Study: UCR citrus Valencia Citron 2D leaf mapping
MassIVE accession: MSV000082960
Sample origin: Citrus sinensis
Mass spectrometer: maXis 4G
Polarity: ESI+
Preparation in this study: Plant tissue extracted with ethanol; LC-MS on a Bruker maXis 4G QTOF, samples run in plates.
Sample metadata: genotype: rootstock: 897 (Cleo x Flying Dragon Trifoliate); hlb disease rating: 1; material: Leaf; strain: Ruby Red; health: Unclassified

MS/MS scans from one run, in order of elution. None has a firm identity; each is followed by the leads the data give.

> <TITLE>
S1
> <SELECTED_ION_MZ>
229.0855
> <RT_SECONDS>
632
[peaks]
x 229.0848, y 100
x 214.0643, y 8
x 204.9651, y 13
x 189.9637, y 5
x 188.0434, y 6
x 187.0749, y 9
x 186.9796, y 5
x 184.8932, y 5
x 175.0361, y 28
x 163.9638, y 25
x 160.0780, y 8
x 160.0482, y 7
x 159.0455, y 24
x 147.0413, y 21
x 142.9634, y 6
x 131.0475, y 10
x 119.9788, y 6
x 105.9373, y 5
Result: Tentative composition C14H13O3+.

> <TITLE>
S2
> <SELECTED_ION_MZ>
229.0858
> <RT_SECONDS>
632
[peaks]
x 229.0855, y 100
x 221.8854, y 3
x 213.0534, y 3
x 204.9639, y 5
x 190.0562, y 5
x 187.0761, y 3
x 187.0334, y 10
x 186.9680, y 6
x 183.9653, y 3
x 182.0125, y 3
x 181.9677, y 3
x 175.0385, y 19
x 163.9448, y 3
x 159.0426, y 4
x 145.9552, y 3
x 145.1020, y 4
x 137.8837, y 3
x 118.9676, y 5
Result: Tentative composition C14H13O3+.

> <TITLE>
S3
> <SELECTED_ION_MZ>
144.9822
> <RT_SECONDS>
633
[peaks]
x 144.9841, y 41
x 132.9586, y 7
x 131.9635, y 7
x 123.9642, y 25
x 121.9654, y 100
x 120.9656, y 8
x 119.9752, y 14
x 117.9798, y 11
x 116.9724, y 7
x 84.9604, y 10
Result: Reads as inorganic or metal-containing ion. (p = 0.80)

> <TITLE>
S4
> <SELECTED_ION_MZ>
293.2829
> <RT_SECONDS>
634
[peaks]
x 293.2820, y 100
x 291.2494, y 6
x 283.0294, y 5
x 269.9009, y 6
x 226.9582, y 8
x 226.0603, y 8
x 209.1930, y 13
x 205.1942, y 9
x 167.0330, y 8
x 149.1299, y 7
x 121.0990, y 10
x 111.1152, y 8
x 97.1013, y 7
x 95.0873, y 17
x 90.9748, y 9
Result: The ion is C20H37O+. This scan alone may not settle the call.

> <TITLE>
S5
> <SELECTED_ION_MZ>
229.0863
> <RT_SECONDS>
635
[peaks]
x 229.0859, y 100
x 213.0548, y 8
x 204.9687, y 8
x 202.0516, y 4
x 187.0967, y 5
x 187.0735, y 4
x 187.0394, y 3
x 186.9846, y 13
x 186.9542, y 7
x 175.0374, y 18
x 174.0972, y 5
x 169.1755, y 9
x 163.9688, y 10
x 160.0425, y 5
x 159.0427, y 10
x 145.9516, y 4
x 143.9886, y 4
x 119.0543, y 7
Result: The ion is C14H13O3+.

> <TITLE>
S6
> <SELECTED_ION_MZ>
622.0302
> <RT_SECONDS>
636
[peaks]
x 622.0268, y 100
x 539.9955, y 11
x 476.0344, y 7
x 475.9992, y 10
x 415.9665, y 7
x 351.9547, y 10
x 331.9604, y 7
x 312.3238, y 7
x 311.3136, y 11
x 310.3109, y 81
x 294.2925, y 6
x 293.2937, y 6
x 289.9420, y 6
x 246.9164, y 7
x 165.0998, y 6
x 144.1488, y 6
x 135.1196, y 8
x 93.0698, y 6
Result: Fragments with one fitting formula: 144.1488 C7H18N3+, 93.0698 C7H9+.

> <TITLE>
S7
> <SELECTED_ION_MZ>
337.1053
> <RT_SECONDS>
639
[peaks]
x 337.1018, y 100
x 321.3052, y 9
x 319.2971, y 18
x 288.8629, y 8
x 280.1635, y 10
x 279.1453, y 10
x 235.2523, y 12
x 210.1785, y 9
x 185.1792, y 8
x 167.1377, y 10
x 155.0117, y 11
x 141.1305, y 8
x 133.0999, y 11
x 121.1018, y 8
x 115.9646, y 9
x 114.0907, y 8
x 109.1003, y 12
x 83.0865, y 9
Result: Fragments with one fitting formula: 121.1018 C9H13+, 83.0865 C6H11+.

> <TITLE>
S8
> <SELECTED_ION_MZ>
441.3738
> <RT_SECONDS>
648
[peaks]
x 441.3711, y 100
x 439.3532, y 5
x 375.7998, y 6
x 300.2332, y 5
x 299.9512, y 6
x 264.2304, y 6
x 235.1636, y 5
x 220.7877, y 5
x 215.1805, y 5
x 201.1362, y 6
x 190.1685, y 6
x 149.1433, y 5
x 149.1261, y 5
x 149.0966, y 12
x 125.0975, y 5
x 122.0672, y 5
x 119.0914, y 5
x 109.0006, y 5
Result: Tentative composition C30H49O2+.

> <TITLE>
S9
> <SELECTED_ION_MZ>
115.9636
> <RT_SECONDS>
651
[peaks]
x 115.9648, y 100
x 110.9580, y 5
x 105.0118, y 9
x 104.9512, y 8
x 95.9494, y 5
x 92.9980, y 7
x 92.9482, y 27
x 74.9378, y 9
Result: Reads as inorganic or metal-containing ion. (p = 0.80)

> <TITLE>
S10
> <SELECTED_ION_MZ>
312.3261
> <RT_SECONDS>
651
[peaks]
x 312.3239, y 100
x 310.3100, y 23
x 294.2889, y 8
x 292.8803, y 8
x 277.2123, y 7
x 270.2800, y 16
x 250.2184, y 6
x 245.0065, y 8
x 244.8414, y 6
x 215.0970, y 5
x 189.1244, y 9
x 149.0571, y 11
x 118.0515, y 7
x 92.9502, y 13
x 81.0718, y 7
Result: Tentative composition C20H42NO+.

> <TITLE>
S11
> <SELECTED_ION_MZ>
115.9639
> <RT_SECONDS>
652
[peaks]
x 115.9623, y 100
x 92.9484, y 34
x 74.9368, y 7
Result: Reads as inorganic or metal-containing ion. This scan alone may not settle the call. (p = 0.78)

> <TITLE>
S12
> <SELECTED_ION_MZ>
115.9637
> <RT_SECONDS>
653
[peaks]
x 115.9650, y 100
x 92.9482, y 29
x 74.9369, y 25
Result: Reads as inorganic or metal-containing ion. This scan alone may not settle the call. (p = 0.69)

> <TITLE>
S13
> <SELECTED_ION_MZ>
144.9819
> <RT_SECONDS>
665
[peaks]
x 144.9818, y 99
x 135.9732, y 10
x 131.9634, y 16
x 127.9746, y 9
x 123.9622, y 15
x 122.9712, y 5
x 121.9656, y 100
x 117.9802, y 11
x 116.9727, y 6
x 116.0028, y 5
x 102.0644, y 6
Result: Reads as inorganic or metal-containing ion. (p = 0.80)

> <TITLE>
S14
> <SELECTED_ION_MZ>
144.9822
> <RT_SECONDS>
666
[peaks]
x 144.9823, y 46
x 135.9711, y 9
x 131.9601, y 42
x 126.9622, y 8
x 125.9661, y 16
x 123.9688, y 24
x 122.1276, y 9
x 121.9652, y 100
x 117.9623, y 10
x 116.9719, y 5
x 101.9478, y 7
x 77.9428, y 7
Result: Tentative composition C5H2N2NaS+. Some main peaks are unassigned, so the spectrum may be mixed.

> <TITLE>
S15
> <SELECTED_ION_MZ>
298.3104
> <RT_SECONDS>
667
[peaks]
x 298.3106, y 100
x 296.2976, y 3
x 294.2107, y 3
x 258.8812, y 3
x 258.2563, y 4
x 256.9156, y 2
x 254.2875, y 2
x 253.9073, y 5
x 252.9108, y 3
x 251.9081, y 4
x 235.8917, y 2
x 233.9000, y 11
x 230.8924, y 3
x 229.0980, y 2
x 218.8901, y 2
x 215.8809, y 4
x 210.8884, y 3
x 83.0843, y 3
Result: Tentative composition C19H40NO+.

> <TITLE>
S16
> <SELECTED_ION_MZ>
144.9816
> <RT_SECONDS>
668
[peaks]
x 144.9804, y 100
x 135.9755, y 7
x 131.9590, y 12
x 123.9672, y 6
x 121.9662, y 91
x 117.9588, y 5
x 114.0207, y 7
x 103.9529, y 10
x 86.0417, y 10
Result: Reads as inorganic or metal-containing ion. (p = 0.80)

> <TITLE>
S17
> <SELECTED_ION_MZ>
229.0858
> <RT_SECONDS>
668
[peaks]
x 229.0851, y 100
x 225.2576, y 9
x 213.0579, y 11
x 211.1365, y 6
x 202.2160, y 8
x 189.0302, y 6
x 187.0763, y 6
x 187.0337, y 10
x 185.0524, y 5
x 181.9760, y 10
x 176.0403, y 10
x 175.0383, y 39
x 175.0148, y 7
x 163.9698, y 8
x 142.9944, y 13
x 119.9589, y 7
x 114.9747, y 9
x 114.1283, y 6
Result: Tentative composition C14H13O3+.

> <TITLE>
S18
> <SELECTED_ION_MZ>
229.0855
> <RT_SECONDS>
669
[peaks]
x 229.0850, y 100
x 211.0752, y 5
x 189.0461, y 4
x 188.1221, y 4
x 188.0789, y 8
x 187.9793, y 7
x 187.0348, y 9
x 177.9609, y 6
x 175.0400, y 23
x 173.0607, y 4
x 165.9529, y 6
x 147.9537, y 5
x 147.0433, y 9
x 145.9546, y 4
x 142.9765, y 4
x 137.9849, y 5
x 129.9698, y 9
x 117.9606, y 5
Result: The ion is C14H13O3+.

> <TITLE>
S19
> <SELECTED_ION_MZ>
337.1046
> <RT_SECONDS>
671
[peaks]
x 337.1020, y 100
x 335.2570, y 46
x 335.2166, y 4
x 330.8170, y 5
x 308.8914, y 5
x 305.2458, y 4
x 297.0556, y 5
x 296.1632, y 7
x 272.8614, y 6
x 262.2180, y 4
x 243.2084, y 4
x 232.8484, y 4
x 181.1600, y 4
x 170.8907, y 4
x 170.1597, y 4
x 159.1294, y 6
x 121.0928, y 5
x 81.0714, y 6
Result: Tentative composition C18H18NaO5+. This scan alone may not settle the call.

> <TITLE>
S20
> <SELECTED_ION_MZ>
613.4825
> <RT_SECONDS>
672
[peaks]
x 613.4828, y 100, label C39H65O5+ precursor
x 596.4826, y 3
x 595.4733, y 11, label C39H63O4+ (H2O lost)
x 521.4357, y 2, label C36H57O2+ (C3H8O3 lost)
x 337.2736, y 4, label C21H37O3+
x 336.2633, y 4
x 335.2562, y 13, label C21H35O3+
x 333.2426, y 4, label C21H33O3+
x 261.2210, y 4, label C18H29O+
x 259.2052, y 3, label C18H27O+
x 175.1480, y 2, label C13H19+
x 159.1176, y 2, label C12H15+
x 149.1290, y 2
x 147.1174, y 2, label C11H15+
x 135.1165, y 2, label C10H15+
x 133.0987, y 3
x 121.0999, y 3, label C9H13+
x 109.1012, y 2, label C8H13+
Result: Ion C39H65O5+, likely [M+H]+ of C39H64O5; structure open. (p = 0.89)

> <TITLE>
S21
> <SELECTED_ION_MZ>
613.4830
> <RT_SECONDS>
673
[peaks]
x 613.4816, y 100, label C39H65O5+ precursor
x 596.4747, y 3
x 595.4694, y 8, label C39H63O4+ (H2O lost)
x 337.2719, y 3, label C21H37O3+
x 336.2602, y 4
x 335.2565, y 16, label C21H35O3+
x 333.2435, y 3, label C21H33O3+
x 261.2225, y 6, label C18H29O+
x 259.2037, y 4, label C18H27O+
x 213.1629, y 2, label C16H21+
x 173.1351, y 2
x 159.1184, y 2
x 135.1171, y 4, label C10H15+
x 131.0840, y 2, label C10H11+
x 119.0862, y 2, label C9H11+
x 109.0992, y 2
x 95.0840, y 3, label C7H11+
x 81.0690, y 3, label C6H9+
Result: Tentative composition C39H65O5+.

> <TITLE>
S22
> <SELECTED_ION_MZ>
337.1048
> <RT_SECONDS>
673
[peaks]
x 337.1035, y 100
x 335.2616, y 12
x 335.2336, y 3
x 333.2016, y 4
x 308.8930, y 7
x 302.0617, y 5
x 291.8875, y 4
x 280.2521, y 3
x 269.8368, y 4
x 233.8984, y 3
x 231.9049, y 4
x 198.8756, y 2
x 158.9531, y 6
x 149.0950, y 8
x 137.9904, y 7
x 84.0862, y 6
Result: Tentative composition C18H18NaO5+. This scan alone may not settle the call.

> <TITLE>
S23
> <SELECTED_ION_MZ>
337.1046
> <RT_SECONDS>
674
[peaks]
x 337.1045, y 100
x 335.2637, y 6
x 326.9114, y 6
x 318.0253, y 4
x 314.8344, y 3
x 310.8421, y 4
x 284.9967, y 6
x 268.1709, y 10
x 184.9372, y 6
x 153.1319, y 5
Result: Tentative composition C18H18NaO5+. This scan alone may not settle the call.

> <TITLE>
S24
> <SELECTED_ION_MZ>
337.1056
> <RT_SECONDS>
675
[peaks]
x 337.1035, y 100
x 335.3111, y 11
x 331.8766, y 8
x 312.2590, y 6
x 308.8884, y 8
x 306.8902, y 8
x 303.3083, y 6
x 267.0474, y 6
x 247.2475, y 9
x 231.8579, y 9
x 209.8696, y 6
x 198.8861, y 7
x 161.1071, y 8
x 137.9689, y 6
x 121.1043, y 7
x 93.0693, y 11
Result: Tentative composition C18H18NaO5+. This scan alone may not settle the call.

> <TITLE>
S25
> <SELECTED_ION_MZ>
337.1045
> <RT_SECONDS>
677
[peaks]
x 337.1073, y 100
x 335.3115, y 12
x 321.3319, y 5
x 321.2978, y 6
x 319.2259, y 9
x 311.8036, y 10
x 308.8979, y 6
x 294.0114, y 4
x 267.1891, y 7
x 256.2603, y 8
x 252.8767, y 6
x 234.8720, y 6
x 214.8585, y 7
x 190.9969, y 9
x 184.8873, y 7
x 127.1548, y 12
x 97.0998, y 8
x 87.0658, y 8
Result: Tentative composition C18H18NaO5+. This scan alone may not settle the call.
